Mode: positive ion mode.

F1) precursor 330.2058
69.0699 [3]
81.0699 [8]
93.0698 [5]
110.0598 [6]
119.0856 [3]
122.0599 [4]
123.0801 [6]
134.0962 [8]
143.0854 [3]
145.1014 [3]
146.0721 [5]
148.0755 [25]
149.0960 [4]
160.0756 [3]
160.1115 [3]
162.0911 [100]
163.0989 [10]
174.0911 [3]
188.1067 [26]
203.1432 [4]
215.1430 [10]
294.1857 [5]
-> [M+H]+ of C20H27NO3; a weak lead is CC(C)=CCCC(=CCCC(C)=CC=C1NC(=O)C=C1C)C(=O)O or something close to it. (p = 0.50). Elutes at 342 s.
Peak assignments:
81.0699: C6H9+
93.0698: C7H9+
110.0598: C6H8NO+
123.0801: C8H11O+
134.0962: C9H12N+
148.0755: C9H10NO+
149.0960: C10H13O+
162.0911: C10H12NO+
188.1067: C12H14NO+
215.1430: C15H19O+
294.1857: C20H24NO+ (loss of 2 H2O)
Candidates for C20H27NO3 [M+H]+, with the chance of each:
0.34 CC(C)=CCCC(=CCCC(C)=CC=C1NC(=O)C=C1C)C(=O)O
0.66 not listed

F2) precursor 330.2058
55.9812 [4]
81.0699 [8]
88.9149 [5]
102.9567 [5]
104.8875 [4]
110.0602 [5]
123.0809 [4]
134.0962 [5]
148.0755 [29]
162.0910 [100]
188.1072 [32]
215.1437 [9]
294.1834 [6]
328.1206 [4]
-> C20H28NO3+; most likely C20H27NO3 as [M+H]+. No structure assigned. (p = 0.70). Elutes at 353 s.
Peak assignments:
81.0699: C6H9+
110.0602: C6H8NO+
123.0809: C8H11O+
134.0962: C9H12N+
148.0755: C9H10NO+
162.0910: C10H12NO+
188.1072: C12H14NO+
215.1437: C15H19O+
Candidates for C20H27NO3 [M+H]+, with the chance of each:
0.22 CC(C)=CCCC(=CCCC(C)=CC=C1NC(=O)C=C1C)C(=O)O
0.78 not listed

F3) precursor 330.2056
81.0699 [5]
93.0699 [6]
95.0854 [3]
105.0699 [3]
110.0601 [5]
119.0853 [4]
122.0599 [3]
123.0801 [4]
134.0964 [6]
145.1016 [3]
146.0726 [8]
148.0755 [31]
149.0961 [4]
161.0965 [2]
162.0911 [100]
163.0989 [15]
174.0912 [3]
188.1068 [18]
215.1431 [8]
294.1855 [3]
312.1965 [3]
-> [M+H]+ of C20H27NO3; a weak lead is CC(C)=CCCC(=CCCC(C)=CC=C1NC(=O)C=C1C)C(=O)O or something close to it. (p = 0.50). Elutes at 341 s.
Peak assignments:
81.0699: C6H9+
93.0699: C7H9+
110.0601: C6H8NO+
123.0801: C8H11O+
134.0964: C9H12N+
148.0755: C9H10NO+
149.0961: C10H13O+
162.0911: C10H12NO+
163.0989: C10H13NO+•
188.1068: C12H14NO+
215.1431: C15H19O+
Candidates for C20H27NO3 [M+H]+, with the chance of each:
0.34 CC(C)=CCCC(=CCCC(C)=CC=C1NC(=O)C=C1C)C(=O)O
0.66 not listed

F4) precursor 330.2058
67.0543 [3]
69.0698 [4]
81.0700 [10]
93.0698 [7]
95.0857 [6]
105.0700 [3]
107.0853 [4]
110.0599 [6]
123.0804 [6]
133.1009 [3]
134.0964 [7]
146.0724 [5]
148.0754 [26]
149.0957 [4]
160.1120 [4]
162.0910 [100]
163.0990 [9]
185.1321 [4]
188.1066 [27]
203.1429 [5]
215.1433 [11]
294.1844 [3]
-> [M+H]+ of C20H27NO3; a weak lead is CC(C)=CCCC(=CCCC(C)=CC=C1NC(=O)C=C1C)C(=O)O or something close to it. (p = 0.50). Elutes at 343 s.
Peak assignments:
81.0700: C6H9+
93.0698: C7H9+
95.0857: C7H11+
110.0599: C6H8NO+
123.0804: C8H11O+
134.0964: C9H12N+
148.0754: C9H10NO+
149.0957: C10H13O+
162.0910: C10H12NO+
188.1066: C12H14NO+
203.1429: C14H19O+
215.1433: C15H19O+
Candidates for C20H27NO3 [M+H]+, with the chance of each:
0.34 CC(C)=CCCC(=CCCC(C)=CC=C1NC(=O)C=C1C)C(=O)O
0.66 not listed

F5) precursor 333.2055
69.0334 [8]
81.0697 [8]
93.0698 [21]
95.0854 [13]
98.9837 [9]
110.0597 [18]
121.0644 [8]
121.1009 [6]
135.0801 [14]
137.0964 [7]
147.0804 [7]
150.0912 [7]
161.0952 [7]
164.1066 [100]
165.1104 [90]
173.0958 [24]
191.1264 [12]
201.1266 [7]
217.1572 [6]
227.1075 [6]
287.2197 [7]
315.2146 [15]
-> Best ion formula, uncertain: C20H29O4+. Some main peaks are unassigned, so the spectrum may be mixed. Elutes at 335 s.

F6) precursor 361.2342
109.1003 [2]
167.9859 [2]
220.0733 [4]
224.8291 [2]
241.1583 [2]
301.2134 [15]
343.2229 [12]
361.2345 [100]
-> C20H34NaO4+; most likely C20H34O4 as [M+Na]+. No structure assigned. Elutes at 333 s.

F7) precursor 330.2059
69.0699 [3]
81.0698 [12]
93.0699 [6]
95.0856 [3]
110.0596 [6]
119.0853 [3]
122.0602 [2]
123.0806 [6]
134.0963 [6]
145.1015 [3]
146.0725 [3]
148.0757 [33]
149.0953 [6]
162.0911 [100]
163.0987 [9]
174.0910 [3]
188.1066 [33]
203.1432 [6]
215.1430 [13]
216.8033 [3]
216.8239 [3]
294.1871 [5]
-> [M+H]+ of C20H27NO3; a weak lead is CC(C)=CCCC(=CCCC(C)=CC=C1NC(=O)C=C1C)C(=O)O or something close to it. (p = 0.50). Elutes at 350 s.
Peak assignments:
81.0698: C6H9+
93.0699: C7H9+
110.0596: C6H8NO+
123.0806: C8H11O+
134.0963: C9H12N+
148.0757: C9H10NO+
149.0953: C10H13O+
162.0911: C10H12NO+
188.1066: C12H14NO+
203.1432: C14H19O+
215.1430: C15H19O+
Candidates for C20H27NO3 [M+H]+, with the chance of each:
0.34 CC(C)=CCCC(=CCCC(C)=CC=C1NC(=O)C=C1C)C(=O)O
0.66 not listed

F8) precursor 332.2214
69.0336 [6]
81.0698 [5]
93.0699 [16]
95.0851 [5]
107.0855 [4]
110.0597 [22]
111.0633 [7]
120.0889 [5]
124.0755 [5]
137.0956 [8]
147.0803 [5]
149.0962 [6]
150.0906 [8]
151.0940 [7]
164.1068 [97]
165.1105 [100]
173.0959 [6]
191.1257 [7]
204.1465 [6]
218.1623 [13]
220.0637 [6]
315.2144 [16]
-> Best ion formula, uncertain: C20H30NO3+. (p = 0.54). Elutes at 337 s.
Peak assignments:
69.0336: C4H5O+
81.0698: C6H9+
93.0699: C7H9+
95.0851: C7H11+
107.0855: C8H11+
110.0597: C6H8NO+
124.0755: C7H10NO+
137.0956: C9H13O+
147.0803: C10H11O+
149.0962: C10H13O+
150.0906: C9H12NO+
164.1068: C10H14NO+
173.0959: C12H13O+

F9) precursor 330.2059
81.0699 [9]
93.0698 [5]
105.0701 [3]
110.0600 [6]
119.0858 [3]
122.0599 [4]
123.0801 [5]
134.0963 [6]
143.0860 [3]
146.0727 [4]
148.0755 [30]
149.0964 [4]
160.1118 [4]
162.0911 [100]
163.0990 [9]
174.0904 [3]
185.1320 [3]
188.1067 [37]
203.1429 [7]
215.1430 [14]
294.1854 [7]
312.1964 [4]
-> [M+H]+ of C20H27NO3; a weak lead is CC(C)=CCCC(=CCCC(C)=CC=C1NC(=O)C=C1C)C(=O)O or something close to it. (p = 0.50). Elutes at 349 s.
Peak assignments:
81.0699: C6H9+
93.0698: C7H9+
110.0600: C6H8NO+
123.0801: C8H11O+
134.0963: C9H12N+
148.0755: C9H10NO+
162.0911: C10H12NO+
188.1067: C12H14NO+
203.1429: C14H19O+
215.1430: C15H19O+
294.1854: C20H24NO+ (loss of 2 H2O)
Candidates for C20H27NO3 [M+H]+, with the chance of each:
0.34 CC(C)=CCCC(=CCCC(C)=CC=C1NC(=O)C=C1C)C(=O)O
0.66 not listed

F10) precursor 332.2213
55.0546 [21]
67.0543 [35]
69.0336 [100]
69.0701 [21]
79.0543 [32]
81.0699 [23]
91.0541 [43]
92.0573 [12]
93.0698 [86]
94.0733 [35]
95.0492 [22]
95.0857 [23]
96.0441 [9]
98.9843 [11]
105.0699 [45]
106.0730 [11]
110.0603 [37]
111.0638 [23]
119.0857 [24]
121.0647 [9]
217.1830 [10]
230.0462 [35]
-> Best ion formula, uncertain: C20H30NO3+. (p = 0.70). Elutes at 337 s.
Peak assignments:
55.0546: C4H7+
67.0543: C5H7+
69.0336: C4H5O+
69.0701: C5H9+
79.0543: C6H7+
81.0699: C6H9+
91.0541: C7H7+
93.0698: C7H9+
95.0492: C6H7O+
95.0857: C7H11+
96.0441: C5H6NO+
105.0699: C8H9+
110.0603: C6H8NO+
119.0857: C9H11+
121.0647: C8H9O+

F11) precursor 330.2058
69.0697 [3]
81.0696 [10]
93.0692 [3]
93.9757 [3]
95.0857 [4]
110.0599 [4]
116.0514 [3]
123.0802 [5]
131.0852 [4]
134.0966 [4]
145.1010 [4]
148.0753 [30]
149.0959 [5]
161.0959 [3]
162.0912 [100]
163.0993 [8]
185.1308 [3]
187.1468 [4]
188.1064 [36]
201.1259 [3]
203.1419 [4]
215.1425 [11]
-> C20H28NO3+; most likely C20H27NO3 as [M+H]+. No structure assigned. (p = 0.83). Elutes at 352 s.
Peak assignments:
81.0696: C6H9+
123.0802: C8H11O+
148.0753: C9H10NO+
149.0959: C10H13O+
162.0912: C10H12NO+
188.1064: C12H14NO+
215.1425: C15H19O+
Candidates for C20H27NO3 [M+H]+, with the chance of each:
0.34 CC(C)=CCCC(=CCCC(C)=CC=C1NC(=O)C=C1C)C(=O)O
0.66 not listed

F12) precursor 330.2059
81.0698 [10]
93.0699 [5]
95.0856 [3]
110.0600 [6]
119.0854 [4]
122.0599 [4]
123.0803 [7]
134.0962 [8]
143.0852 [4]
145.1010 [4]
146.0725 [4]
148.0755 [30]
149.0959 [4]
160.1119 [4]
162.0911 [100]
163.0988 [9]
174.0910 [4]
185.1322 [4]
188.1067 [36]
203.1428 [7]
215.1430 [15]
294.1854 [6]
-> [M+H]+ of C20H27NO3; a weak lead is CC(C)=CCCC(=CCCC(C)=CC=C1NC(=O)C=C1C)C(=O)O or something close to it. (p = 0.50). Elutes at 348 s.
Peak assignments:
81.0698: C6H9+
93.0699: C7H9+
110.0600: C6H8NO+
122.0599: C7H8NO+
123.0803: C8H11O+
134.0962: C9H12N+
148.0755: C9H10NO+
149.0959: C10H13O+
160.1119: C11H14N+
162.0911: C10H12NO+
188.1067: C12H14NO+
203.1428: C14H19O+
215.1430: C15H19O+
294.1854: C20H24NO+ (loss of 2 H2O)
Candidates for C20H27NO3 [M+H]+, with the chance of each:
0.34 CC(C)=CCCC(=CCCC(C)=CC=C1NC(=O)C=C1C)C(=O)O
0.66 not listed

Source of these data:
Preparation in this study: LC-accurate mass MS/MS in positive ESI mode with a PFP column; mixtures of compound standards.
Sample: method: positive ESI, PFP column; material: mixture of reference compounds (metabolites and exposome chemicals); run type: standard
Project: 2022 CASMI Contest - Raw Data
Repository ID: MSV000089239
